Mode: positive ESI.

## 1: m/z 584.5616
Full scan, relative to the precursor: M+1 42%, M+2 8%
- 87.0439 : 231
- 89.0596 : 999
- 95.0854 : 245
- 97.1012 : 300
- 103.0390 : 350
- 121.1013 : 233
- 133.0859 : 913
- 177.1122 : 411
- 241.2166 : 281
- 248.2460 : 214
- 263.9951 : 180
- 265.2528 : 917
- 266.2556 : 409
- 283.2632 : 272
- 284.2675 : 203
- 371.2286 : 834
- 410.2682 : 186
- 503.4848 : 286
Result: Tentative composition C36H74NO4+. This scan alone may not settle the call. It comes off at 534 s. Energy setting: 35.

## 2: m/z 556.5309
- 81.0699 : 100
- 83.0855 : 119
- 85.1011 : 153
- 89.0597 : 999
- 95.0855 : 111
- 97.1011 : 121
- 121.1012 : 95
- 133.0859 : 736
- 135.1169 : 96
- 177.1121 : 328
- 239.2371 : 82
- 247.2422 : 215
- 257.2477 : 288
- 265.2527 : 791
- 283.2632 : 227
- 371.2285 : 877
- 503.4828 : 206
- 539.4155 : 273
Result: Fragments: 265.2527 C18H33O+, 257.2477 C16H33O2+. Likely formula C34H66O4 ([M+NH4]+, ion C34H70NO4+). The spectrum may be mixed. It comes off at 536 s. Energy setting: 35.
Possible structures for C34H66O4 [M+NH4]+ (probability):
Hexadecanoyl-5-hydroxyoctadecanoate ester, CCCCCCCCCCCCCCCC(=O)OC(CCCCCCCCCCCCC)CCCC(=O)O (0.08)
FAHFA 34:0, CCCCCCCCCCCCCCCC(=O)OC(CCCCCCCCC)CCCCCCCC(=O)O (0.05)
18-hexadecanoyloxyoctadecanoic acid, CCCCCCCCCCCCCCCC(=O)OCCCCCCCCCCCCCCCCCC(=O)O (0.03)
Hexadecanoyl-7-hydroxyoctadecanoate ester, CCCCCCCCCCCCCCCC(=O)OC(CCCCCCCCCCC)CCCCCC(=O)O (0.03)
none of these (0.81)

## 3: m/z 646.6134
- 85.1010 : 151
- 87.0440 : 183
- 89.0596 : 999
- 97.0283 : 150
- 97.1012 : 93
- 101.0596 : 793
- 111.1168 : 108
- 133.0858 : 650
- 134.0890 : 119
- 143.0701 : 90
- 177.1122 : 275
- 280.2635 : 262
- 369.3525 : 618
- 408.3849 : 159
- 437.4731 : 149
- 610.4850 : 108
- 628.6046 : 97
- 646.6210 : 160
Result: Fragment formulas: 408.3849 C26H50NO2+, 280.2635 C18H34NO+, 101.0596 C5H9O2+, 87.0440 C4H7O2+. Probably Cer 42:3;O2, C42H79NO3, as [M+H]+. The spectrum may be mixed. It comes off at 532 s. Energy setting: 35.

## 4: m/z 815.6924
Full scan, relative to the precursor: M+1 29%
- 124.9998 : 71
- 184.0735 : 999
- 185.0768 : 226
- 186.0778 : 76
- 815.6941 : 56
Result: Probably SM 42:2;O2, C47H93N2O6P, as [M+H]+. What was isolated is the M+2 isotope of that ion. It comes off at 535 s. Energy setting: 35.

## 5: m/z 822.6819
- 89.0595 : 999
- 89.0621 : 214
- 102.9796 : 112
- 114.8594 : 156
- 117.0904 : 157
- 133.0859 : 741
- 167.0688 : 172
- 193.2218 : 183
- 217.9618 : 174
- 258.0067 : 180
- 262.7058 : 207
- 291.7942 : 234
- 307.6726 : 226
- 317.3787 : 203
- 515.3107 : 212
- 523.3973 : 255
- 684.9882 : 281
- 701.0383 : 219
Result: Small ions: 89.0595 C4H9O2+. It comes off at 537 s. Energy setting: 35.

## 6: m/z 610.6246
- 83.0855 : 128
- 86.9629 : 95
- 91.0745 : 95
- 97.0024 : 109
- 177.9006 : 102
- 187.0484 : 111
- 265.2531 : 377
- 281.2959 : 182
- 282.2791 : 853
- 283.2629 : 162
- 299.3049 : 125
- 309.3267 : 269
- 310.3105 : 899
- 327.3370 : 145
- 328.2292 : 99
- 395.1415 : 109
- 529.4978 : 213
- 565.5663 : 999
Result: Tentative formulas, best first: C38H80N3O2+ (67% of fragment height). If right, neutral C38H79N3O2, [M+H]+. Under C38H80N3O2+: main product ions: 565.5663 C36H73N2O2+, 310.3105 C20H40NO+, 282.2791 C18H36NO+, 265.2531 C18H33O+. Neutral losses: C2H7N to 565.5663. The spectrum may be mixed. It comes off at 534 s. Energy setting: 35.

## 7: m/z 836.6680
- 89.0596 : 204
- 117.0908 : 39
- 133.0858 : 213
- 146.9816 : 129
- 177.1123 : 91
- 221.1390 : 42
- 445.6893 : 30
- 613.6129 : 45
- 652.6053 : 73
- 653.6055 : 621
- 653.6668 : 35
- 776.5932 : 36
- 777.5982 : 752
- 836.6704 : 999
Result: Probably SM 42:2;O2, C47H93N2O6P, as [M+Na]+. What was isolated is the M+1 isotope of that ion. The spectrum may be mixed. It comes off at 536 s. Energy setting: 35.

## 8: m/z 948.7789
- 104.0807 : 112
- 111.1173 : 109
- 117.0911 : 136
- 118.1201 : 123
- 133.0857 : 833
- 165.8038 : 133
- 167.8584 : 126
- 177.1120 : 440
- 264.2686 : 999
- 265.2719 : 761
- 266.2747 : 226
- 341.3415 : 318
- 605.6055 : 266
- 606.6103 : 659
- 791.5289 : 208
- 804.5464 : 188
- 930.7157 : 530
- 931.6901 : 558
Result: Small ions: 117.0911 C6H13O2+, 111.1173 C8H15+. The spectrum may be mixed. It comes off at 537 s. Energy setting: 35.

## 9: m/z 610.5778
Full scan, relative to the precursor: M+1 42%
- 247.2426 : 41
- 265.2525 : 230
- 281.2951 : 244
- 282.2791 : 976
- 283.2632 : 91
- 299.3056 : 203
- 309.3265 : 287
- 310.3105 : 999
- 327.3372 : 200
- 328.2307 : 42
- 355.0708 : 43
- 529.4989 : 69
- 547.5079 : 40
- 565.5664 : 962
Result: Main product ions: 529.4989 C36H65O2+, 310.3105 C20H40NO+, 283.2632 C18H35O2+, 282.2791 C18H36NO+, 265.2525 C18H33O+, 247.2426 C18H31+. Probably Cer 38:1;O3, C38H75NO4, as [M+H]+. It comes off at 533 s. Energy setting: 35.

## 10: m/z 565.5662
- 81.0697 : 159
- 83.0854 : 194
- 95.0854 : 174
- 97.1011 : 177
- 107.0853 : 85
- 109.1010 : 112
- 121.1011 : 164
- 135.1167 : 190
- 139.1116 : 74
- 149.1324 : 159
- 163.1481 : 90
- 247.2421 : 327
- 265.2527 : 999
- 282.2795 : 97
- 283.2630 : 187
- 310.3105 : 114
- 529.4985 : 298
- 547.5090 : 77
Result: Likely formula C36H72N2O2 ([M+H]+, ion C36H73N2O2+). This scan alone may not settle the call. The spectrum may be mixed. It comes off at 536 s. Energy setting: 35.

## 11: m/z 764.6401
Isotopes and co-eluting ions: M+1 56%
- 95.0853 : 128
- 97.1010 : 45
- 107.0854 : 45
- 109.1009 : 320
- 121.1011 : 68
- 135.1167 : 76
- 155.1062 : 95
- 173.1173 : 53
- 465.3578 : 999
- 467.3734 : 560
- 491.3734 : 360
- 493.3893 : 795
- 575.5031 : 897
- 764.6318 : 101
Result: Peaks explained: 575.5031 C37H67O4+, 493.3893 C30H53O5+, 491.3734 C30H51O5+, 467.3734 C28H51O5+, 465.3578 C28H49O5+, 109.1009 C8H13+. Likely formula C46H82O7 ([M+NH4]+, ion C46H86NO7+). Class: Glycerolipids. It comes off at 534 s. Energy setting: 35.

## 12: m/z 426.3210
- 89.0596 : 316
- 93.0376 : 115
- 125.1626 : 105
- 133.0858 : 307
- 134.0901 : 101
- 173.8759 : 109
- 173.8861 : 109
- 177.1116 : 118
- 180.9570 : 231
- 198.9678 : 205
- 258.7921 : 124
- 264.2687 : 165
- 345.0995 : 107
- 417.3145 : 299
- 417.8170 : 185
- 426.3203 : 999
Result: Tentative composition C24H44NO5+. This scan alone may not settle the call. It comes off at 539 s. Energy setting: 35.

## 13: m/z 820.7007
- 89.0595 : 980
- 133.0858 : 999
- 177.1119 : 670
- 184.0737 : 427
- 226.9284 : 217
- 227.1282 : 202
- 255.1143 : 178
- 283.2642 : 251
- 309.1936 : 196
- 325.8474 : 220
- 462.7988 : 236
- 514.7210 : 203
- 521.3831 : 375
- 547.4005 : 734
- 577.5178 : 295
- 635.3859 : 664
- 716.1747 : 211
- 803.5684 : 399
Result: Small ions: 89.0595 C4H9O2+. The spectrum may be mixed. It comes off at 537 s. Energy setting: 35.

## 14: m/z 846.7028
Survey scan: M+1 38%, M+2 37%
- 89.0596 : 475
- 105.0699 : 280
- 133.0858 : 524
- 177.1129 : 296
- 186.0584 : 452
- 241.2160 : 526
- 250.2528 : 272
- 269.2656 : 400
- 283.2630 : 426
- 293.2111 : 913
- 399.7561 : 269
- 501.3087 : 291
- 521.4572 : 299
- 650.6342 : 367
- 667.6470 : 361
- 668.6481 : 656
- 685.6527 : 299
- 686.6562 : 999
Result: Likely formula C48H95NO10 ([M+H]+, ion C48H96NO10+). This scan alone may not settle the call. It comes off at 538 s. Energy setting: 35.

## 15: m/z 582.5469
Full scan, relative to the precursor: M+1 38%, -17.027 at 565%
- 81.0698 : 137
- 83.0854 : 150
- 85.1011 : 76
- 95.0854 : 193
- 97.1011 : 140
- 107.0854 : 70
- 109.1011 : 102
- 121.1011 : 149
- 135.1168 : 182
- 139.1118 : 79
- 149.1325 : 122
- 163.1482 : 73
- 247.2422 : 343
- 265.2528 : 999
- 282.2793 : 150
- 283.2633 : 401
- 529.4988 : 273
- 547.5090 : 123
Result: Peaks explained: 529.4988 C36H65O2+, 283.2633 C18H35O2+, 265.2528 C18H33O+, 247.2422 C18H31+. [M+NH4]+ of C36H68O4; a weak lead is 7-[(Z)-icos-11-enoyl]oxyhexadecanoic acid, CCCCCCCCC=CCCCCCCCCCC(=O)OC(CCCCCCCCC)CCCCCC(=O)O or something close to it. It comes off at 534 s. Energy setting: 35.

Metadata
Species: Homo sapiens
MS platform: Obitrap ID-X Tribrid
Decomposition stage: Skeletonised
Method: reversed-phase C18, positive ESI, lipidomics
Time: 834 days post-mortem
Clinical group: deceased body donor
Material: tibial bone
Project: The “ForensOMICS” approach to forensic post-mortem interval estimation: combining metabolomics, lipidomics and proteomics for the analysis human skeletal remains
